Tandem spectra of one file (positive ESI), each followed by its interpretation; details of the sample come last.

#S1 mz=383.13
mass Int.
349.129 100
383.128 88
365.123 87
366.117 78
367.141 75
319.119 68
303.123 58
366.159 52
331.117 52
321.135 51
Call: Probably not a sample metabolite as such: calcium adduct ion, CaC16H27N2O4S+. RT 216 s.

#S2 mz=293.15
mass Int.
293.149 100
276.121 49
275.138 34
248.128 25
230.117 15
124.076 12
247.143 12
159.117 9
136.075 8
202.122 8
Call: Fragments with one fitting formula: 159.117 C12H15+. RT 216 s.

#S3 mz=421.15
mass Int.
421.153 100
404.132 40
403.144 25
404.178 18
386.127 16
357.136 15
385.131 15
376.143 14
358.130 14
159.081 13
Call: Unassigned. RT 216 s.

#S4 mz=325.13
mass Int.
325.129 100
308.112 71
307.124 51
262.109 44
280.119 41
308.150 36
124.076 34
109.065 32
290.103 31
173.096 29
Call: Probably not a sample metabolite as such: calcium adduct ion, CaC13H23N3O4+. RT 217 s.

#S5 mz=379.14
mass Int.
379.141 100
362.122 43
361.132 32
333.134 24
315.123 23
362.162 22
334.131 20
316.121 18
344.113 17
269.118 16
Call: Unknown. RT 217 s.

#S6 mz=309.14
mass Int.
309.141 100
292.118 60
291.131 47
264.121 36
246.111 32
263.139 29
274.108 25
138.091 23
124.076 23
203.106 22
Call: No annotation. RT 217 s.

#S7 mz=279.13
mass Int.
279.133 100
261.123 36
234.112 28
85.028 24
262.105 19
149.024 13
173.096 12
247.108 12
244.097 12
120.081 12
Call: Fragments with one fitting formula: 120.081 C8H10N+, 85.028 C4H5O2+. RT 217 s.

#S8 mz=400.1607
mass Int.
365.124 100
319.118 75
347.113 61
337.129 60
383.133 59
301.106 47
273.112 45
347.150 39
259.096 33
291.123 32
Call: Not annotated. RT 218 s.

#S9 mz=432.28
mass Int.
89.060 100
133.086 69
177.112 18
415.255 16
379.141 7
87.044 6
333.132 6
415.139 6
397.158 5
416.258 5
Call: Fragments with one fitting formula: 89.060 C4H9O2+, 87.044 C4H7O2+. RT 218 s.

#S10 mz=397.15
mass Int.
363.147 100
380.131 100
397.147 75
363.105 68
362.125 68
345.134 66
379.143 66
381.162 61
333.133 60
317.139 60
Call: Probably not a sample metabolite as such: calcium adduct ion, CaC16H30O7Na+. RT 218 s.

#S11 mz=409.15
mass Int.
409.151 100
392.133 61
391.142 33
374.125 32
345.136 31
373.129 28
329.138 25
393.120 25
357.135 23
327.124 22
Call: Not annotated. RT 219 s.

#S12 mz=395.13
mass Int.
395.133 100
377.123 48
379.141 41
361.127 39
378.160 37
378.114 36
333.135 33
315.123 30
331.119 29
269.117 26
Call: Reads as metal adduct ion. RT 219 s.

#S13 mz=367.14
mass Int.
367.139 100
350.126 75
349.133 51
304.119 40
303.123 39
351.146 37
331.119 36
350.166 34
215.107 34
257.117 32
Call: Probably not a sample metabolite as such: calcium adduct ion, CaC15H28O6Na+. RT 220 s.

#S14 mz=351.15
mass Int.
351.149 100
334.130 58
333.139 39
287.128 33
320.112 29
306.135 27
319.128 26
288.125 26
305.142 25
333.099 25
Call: Not annotated. RT 220 s.

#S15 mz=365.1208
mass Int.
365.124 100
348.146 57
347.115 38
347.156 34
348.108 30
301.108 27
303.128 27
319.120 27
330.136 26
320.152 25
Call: No annotation. RT 221 s.

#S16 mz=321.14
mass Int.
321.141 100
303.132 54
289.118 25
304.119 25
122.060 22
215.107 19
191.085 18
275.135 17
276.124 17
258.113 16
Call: No confident match or formula. RT 221 s.

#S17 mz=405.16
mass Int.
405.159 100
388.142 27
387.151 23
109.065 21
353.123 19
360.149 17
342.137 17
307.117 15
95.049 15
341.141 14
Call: No annotation. RT 222 s.

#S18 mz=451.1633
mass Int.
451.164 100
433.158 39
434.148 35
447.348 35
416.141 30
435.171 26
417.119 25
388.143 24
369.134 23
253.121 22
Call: No confident match or formula. RT 222 s.

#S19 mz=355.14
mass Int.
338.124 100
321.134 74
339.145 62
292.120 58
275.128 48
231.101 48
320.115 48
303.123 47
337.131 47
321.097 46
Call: Reads as metal adduct ion. RT 222 s.

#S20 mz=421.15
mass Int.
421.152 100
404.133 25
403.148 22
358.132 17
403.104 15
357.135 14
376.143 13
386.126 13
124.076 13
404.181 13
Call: Not annotated. RT 223 s.

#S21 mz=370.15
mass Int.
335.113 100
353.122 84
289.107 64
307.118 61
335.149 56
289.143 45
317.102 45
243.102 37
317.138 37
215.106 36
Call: No annotation. RT 223 s.

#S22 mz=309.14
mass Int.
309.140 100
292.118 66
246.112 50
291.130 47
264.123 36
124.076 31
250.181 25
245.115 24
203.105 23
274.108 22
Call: Unassigned. RT 223 s.

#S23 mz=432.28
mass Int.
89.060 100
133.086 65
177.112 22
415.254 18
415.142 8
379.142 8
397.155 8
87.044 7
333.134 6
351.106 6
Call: Fragments with one fitting formula: 89.060 C4H9O2+, 87.044 C4H7O2+. RT 224 s.

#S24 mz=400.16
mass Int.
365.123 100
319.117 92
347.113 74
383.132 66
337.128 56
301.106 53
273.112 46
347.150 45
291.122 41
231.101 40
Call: Not annotated. RT 224 s.

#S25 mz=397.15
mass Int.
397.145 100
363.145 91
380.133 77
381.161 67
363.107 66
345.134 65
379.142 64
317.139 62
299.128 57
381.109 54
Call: Reads as metal adduct ion. RT 225 s.

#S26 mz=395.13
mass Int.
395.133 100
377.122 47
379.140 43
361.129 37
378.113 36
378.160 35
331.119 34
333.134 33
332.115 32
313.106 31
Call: Reads as metal adduct ion. RT 225 s.

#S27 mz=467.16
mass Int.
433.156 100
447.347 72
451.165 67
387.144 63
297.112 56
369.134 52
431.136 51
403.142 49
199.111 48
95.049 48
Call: Not annotated. RT 226 s.

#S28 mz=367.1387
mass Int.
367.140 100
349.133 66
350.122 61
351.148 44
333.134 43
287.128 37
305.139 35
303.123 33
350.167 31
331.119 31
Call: Reads as metal adduct ion. RT 226 s.

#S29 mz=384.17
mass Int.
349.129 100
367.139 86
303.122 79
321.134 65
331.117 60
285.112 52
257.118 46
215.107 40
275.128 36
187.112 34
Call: Reads as metal adduct ion. RT 227 s.

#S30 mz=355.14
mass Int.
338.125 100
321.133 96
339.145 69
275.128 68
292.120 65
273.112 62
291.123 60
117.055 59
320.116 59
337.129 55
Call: Reads as metal adduct ion. RT 227 s.

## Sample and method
Source given for the study: environmental samples
Instrument: Q Exactive
Preparation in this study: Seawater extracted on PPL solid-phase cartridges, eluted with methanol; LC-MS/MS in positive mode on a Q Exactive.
Extract: PPL solid-phase extraction
Method: positive mode
Material: seawater dissolved organic matter
Study: Marine DOM Hawaii K-Bay Survey
